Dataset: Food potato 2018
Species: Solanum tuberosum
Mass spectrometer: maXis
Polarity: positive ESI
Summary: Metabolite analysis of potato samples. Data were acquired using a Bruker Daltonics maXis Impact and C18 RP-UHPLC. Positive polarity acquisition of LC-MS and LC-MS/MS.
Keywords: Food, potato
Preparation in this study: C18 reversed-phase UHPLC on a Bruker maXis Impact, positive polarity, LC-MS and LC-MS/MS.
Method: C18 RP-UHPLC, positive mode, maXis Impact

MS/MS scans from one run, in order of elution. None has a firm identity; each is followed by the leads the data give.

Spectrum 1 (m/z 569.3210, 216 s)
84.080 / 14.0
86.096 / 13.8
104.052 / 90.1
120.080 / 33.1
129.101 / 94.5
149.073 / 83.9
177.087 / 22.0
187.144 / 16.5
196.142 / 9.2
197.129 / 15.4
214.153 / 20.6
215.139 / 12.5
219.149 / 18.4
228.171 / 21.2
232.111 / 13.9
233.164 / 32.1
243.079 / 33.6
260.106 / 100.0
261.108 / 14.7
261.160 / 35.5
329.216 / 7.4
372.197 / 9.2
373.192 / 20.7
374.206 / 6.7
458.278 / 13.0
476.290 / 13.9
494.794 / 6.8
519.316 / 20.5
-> By mass alone: 120.080 C8H10N+, 86.096 C5H12N+, 84.080 C5H10N+. No confident formula. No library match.

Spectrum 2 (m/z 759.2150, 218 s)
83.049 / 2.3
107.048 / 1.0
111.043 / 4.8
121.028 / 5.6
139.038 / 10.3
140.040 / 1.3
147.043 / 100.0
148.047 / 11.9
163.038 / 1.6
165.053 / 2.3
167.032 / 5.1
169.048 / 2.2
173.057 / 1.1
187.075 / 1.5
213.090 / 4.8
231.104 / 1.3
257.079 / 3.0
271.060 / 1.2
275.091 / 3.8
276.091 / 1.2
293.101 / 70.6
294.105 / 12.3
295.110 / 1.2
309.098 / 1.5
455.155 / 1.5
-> Ion formula probably C36H39O18+.
Peak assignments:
  111.043 C6H7O2+
  121.028 C7H5O2+
  139.038 C7H7O3+
  147.043 C9H7O2+
  167.032 C8H7O4+
  213.090 C14H13O2+
  293.101 C15H17O6+

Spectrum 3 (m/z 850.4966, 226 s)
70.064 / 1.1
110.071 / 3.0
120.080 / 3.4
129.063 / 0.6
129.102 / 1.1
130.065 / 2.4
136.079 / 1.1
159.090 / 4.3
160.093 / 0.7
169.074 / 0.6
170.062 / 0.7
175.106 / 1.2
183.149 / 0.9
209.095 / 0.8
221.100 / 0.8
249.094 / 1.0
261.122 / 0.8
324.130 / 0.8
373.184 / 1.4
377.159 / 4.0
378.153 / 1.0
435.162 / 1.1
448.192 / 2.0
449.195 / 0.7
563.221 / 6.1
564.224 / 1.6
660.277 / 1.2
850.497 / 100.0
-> By mass alone: 130.065 C9H8N+, 120.080 C8H10N+, 70.064 C4H8N+. No confident formula. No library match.

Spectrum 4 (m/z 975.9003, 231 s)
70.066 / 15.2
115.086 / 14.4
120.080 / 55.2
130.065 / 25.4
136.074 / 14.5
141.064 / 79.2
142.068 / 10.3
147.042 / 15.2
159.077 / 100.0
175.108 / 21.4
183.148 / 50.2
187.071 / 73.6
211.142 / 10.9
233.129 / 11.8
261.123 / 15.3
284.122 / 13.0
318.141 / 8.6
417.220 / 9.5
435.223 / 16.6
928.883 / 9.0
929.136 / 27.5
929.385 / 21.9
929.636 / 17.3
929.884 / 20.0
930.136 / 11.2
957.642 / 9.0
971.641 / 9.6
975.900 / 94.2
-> By mass alone: 130.065 C9H8N+, 120.080 C8H10N+, 115.086 C5H11N2O+, 70.066 C4H8N+. No confident formula. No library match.

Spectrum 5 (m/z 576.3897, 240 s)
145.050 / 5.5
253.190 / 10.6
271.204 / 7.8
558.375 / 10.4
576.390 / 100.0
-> Ion formula probably C33H54NO7+.
Candidates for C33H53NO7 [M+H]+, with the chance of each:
  3beta-{O-glucopyranosyloxy}-22alphaN-spirosol-5-ene, CC1CCC2(NC1)OC1CC3C4CC=C5CC(OC6OC(CO)C(O)C(O)C6O)CCC5(C)C4CCC3(C)C1C2C, p=0.21
  CC1CCC(C(C)C2C(O)CC3C4CC=C5CC(OC6OC(CO)C(O)C(O)C6O)CCC5(C)C4CCC32C)=NC1, p=0.04
  something else, p=0.75
Peak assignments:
  145.050 C6H9O4+
  271.204 C19H27O+
  558.375 C33H52NO6+ loss of H2O
  576.390 C33H54NO7+ (precursor)

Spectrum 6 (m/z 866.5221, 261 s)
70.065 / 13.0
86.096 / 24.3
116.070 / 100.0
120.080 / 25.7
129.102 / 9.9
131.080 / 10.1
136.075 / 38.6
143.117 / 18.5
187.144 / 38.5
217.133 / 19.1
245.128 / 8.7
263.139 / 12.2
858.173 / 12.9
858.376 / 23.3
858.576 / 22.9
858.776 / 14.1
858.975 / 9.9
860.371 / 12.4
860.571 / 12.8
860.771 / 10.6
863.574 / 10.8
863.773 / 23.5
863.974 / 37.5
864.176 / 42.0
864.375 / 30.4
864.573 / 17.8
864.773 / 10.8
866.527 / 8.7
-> Ion formula probably C46H76NO14+. This scan alone may not settle the call. Some main peaks are unassigned, so the spectrum may be mixed.

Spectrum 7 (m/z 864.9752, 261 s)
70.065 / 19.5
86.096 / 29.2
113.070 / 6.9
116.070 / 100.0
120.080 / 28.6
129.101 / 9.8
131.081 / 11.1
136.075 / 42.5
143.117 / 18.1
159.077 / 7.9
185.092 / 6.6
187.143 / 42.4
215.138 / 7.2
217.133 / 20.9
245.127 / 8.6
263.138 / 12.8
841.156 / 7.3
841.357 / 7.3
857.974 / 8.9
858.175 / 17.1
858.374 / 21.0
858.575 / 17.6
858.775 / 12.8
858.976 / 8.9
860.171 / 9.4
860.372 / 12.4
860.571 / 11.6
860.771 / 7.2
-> By mass alone: 120.080 C8H10N+, 116.070 C5H10NO2+, 113.070 C5H9N2O+, 86.096 C5H12N+, 70.065 C4H8N+. No confident formula. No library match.

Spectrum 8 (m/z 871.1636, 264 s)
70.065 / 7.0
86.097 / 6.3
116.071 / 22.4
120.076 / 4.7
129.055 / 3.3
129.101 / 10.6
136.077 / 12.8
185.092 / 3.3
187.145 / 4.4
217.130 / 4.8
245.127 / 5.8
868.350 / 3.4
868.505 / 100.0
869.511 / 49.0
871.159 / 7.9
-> By mass alone: 116.071 C5H10NO2+, 86.097 C5H12N+, 70.065 C4H8N+. No confident formula. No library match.
